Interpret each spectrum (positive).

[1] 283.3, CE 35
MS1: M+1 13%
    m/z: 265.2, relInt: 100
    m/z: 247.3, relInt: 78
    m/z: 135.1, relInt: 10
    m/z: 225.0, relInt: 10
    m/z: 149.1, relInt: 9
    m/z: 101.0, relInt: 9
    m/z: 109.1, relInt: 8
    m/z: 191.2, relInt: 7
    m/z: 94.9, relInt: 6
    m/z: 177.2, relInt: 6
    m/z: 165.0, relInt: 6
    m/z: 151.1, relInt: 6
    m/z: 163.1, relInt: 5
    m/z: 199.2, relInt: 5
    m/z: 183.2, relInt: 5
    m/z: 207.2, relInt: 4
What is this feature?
Ion formula probably C18H35O2+. A better scan would help confirm this. tR 95.8 min.

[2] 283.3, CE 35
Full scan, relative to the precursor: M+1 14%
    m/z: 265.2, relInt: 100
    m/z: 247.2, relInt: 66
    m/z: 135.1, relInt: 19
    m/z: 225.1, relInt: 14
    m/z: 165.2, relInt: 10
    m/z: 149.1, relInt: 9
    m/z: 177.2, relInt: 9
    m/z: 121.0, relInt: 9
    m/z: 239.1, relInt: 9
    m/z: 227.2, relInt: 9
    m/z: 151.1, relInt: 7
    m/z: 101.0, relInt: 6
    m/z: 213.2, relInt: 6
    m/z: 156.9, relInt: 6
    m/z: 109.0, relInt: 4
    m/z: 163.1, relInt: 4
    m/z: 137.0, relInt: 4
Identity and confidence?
Ion formula probably C18H35O2+. The call may need more than this one scan. tR 96.2 min.

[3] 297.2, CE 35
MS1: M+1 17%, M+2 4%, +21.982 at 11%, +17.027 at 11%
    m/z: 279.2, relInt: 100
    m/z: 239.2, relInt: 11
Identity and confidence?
Ion formula probably C18H33O3+. A better scan would help confirm this. tR 95.8 min.

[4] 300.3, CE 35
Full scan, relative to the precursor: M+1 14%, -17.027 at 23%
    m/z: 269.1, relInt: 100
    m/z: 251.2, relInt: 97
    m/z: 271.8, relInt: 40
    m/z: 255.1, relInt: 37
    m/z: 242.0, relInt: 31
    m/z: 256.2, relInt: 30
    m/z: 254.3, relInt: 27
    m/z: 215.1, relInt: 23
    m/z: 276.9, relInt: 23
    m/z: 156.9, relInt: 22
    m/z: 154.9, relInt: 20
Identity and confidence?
Ion formula probably C18H38NO2+. tR 102.0 min.

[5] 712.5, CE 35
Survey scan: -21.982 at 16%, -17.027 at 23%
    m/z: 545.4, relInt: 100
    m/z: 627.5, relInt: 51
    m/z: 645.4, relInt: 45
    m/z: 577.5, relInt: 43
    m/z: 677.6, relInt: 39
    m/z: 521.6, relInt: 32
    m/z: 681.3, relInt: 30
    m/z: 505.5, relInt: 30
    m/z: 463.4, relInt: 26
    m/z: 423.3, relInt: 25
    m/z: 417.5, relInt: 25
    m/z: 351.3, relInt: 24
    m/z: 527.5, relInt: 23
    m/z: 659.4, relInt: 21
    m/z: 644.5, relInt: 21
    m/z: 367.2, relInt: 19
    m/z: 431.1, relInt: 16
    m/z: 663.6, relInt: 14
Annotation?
Ion formula probably C40H75NO7P+. This ion alone may not settle the call. tR 99.4 min.

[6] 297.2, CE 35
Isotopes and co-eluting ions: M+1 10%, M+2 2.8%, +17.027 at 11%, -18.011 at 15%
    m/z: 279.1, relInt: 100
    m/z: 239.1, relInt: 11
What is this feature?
Ion formula C18H33O3+; adduct and structure open. A better scan would help confirm this. tR 94.9 min.

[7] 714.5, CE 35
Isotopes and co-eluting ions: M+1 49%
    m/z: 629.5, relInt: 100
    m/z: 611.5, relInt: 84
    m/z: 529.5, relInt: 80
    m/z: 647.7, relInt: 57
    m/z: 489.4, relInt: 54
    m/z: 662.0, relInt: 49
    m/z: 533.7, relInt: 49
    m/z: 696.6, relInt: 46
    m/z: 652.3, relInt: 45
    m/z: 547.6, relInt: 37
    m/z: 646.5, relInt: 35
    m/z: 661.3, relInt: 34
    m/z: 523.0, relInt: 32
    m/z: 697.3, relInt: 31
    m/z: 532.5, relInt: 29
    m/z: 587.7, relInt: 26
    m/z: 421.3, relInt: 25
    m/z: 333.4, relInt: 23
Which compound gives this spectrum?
Ion formula probably C40H77NO7P+. This ion alone may not settle the call. tR 94.9 min.

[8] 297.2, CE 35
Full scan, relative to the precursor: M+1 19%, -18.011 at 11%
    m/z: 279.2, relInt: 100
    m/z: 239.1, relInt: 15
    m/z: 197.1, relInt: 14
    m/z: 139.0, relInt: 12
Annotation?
Ion formula probably C18H33O3+. A better scan would help confirm this. tR 97.4 min.

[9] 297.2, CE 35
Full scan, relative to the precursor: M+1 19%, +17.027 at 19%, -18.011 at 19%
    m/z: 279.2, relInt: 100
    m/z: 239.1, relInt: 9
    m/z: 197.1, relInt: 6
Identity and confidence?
Ion formula probably C18H33O3+. A better scan would help confirm this. tR 95.4 min.

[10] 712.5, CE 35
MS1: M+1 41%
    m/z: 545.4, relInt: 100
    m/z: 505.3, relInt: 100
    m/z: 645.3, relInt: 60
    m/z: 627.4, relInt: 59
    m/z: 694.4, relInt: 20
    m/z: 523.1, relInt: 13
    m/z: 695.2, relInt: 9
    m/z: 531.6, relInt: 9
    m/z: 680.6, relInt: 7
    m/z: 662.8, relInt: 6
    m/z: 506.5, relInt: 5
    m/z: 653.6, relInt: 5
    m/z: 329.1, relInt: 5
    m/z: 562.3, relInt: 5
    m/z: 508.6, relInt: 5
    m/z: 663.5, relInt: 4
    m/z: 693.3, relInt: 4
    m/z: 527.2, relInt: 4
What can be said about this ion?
Ion formula probably C40H75NO7P+. This ion alone may not settle the call. tR 96.5 min.

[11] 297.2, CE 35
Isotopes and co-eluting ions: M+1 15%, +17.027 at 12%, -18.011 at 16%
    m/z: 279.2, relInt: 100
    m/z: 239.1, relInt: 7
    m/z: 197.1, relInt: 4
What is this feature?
Ion formula C18H33O3+; adduct and structure open. A better scan would help confirm this. tR 94.2 min.

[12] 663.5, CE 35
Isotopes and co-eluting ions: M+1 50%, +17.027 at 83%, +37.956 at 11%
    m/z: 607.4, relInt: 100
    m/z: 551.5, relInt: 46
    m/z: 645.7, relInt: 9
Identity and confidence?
Tentatively Tris(2,4-di-tert-butylphenyl)phosphate, CC(C)(C)c1ccc(OP(=O)(Oc2ccc(C(C)(C)C)cc2C(C)(C)C)Oc2ccc(C(C)(C)C)cc2C(C)(C)C)c(C(C)(C)C)c1 (C42H63O4P, [M+H]+). A better scan would help confirm this. Confidence 0.50. tR 98.3 min.
Candidates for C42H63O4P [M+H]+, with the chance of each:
50% Tris(2,4-di-tert-butylphenyl)phosphate, CC(C)(C)c1ccc(OP(=O)(Oc2ccc(C(C)(C)C)cc2C(C)(C)C)Oc2ccc(C(C)(C)C)cc2C(C)(C)C)c(C(C)(C)C)c1
50% none of these

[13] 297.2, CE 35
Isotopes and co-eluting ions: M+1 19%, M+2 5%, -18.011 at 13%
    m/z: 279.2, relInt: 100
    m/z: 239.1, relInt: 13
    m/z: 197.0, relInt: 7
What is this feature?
Ion formula probably C18H33O3+. A better scan would help confirm this. tR 95.9 min.

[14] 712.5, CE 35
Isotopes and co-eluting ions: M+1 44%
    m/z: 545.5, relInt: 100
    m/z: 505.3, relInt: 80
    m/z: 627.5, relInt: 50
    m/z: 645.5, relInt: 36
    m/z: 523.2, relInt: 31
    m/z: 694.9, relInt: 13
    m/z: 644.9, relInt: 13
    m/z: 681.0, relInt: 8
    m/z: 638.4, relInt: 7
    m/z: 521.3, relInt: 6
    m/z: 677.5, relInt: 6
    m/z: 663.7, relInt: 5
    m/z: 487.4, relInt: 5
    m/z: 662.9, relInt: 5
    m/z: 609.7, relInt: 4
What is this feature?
Ion formula probably C40H75NO7P+. This ion alone may not settle the call. Confidence 0.51. tR 96.5 min.

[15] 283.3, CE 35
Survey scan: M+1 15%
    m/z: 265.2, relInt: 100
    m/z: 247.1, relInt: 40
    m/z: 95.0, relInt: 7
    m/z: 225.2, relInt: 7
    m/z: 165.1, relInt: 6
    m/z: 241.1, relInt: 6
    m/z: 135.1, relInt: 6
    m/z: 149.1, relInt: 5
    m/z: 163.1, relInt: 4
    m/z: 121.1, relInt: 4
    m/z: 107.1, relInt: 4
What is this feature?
Ion formula probably C18H35O2+. A better scan would help confirm this. tR 95.7 min.

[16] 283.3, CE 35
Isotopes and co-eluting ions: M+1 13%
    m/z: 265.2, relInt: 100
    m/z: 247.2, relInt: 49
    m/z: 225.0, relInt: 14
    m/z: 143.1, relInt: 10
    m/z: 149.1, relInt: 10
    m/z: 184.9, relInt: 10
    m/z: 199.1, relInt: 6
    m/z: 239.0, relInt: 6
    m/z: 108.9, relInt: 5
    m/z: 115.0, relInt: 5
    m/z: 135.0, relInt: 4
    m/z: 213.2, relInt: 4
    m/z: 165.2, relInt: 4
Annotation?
Ion formula probably C18H35O2+. A better scan would help confirm this. tR 94.5 min.

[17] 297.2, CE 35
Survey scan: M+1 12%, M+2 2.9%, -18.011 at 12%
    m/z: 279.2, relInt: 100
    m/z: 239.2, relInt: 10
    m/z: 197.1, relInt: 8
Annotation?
Ion formula probably C18H33O3+. A better scan would help confirm this. tR 96.4 min.

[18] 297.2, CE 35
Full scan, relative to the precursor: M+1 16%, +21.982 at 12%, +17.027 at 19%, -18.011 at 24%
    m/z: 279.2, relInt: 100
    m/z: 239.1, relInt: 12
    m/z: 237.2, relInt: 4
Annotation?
Ion formula probably C18H33O3+. A better scan would help confirm this. tR 95.5 min.

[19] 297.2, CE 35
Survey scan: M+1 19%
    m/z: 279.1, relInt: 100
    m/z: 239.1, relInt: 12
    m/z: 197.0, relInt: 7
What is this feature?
Ion formula probably C18H33O3+. A better scan would help confirm this. tR 96.3 min.

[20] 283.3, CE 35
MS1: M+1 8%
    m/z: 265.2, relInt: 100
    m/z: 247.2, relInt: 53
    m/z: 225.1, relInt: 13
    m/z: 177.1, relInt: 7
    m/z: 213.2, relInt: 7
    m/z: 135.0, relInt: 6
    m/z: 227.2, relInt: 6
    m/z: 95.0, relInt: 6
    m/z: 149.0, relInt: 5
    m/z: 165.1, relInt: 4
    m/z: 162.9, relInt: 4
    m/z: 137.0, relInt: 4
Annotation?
Ion formula probably C18H35O2+. A better scan would help confirm this. tR 95.3 min.

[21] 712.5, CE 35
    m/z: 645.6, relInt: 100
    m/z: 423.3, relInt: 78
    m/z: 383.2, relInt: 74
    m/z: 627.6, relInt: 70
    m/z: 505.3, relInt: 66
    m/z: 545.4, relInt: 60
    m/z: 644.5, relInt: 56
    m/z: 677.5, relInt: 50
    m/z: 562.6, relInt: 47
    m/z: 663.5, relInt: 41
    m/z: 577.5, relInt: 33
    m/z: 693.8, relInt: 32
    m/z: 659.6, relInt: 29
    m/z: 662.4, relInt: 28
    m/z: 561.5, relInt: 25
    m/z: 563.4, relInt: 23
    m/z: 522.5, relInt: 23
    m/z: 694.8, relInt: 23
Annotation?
Ion formula probably C40H75NO7P+. This ion alone may not settle the call. The spectrum may be mixed. tR 100.9 min.

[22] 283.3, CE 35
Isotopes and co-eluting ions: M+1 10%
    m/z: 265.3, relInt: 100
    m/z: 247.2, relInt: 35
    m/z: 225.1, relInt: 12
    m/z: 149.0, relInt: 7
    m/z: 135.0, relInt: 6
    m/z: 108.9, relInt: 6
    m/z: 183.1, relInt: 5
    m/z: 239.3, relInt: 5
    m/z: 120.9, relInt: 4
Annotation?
Ion formula probably C18H35O2+. A better scan would help confirm this. tR 94.4 min.

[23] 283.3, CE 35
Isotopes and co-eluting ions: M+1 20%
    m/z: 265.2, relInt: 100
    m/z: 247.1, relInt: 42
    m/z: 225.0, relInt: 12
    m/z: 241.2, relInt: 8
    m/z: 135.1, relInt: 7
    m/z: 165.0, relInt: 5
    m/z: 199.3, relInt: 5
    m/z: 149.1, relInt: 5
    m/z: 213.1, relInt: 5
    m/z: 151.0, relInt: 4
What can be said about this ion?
Ion formula probably C18H35O2+. A better scan would help confirm this. tR 95.3 min.

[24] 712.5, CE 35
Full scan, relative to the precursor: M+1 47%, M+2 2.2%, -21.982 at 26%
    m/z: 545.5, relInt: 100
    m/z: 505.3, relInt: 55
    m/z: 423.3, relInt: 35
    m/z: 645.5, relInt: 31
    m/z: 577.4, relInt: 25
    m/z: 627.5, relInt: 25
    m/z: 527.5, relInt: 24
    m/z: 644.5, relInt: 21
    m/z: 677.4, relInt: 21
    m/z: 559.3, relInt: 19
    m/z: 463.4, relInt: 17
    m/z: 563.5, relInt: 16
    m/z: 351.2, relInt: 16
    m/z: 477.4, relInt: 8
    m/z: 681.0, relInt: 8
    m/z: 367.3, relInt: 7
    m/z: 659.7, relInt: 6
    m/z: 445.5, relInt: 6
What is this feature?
Ion formula probably C40H75NO7P+. This ion alone may not settle the call. Confidence 0.58. tR 99.7 min.

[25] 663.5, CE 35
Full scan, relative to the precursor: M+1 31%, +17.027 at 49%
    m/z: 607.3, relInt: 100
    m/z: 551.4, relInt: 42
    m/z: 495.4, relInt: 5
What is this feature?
Ion formula probably C42H64O4P+. A better scan would help confirm this. tR 98.3 min.

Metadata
Listed for the study as a whole: food metagenome, blank sample
MS platform: LTQ-FT (Thermo Fisher Scientific)
This injection: organism: food metagenome; food: Tofu
Title: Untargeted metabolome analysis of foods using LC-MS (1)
